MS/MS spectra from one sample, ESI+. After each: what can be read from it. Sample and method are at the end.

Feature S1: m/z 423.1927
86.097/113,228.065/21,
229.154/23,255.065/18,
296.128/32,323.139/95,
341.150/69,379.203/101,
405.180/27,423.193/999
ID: Formula candidates: C24H27N2O5+ (89% of fragment height). If right, neutral C24H26N2O5, [M+H]+. Assuming C24H27N2O5+: assigned ions: 405.180 C24H25N2O4+, 379.203 C23H27N2O3+, 341.150 C19H21N2O4+, 323.139 C19H19N2O3+, 296.128 C18H18NO3+, 255.065 C15H11O4+, 228.065 C13H10NO3+, 86.097 C5H12N+. Losses from the precursor: CO2 to 379.203. Eluted at 2.0 min.

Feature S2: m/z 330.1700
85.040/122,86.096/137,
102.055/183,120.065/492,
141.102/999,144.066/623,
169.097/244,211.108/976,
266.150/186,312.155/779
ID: Low-mass fragments fit 169.097 C8H13N2O2+, 144.066 C6H10NO3+, 141.102 C7H13N2O+, 120.065 C4H10NO3+, 102.055 C4H8NO2+, 86.096 C5H12N+, 85.040 C3H5N2O+. Eluted at 1.6 min.

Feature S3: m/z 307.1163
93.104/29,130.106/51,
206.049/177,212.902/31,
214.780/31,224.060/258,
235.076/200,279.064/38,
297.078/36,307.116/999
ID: Composition C15H16N4NaO2+; not identified further. Another ion of the same compound would help confirm this. Eluted at 1.1 min.

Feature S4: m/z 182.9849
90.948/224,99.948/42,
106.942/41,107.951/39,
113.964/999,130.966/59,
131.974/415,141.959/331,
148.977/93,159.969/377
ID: Probably not a sample metabolite as such: iron adduct ion, FeC5H7N2O2+. Eluted at 1.9 min.

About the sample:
Listed for the study as a whole: Pseudomonas, Bacillus
Instrument: Q Exactive
Medium: LB agar
Time: 24 h
Title: Pseud Bac timecourse 2
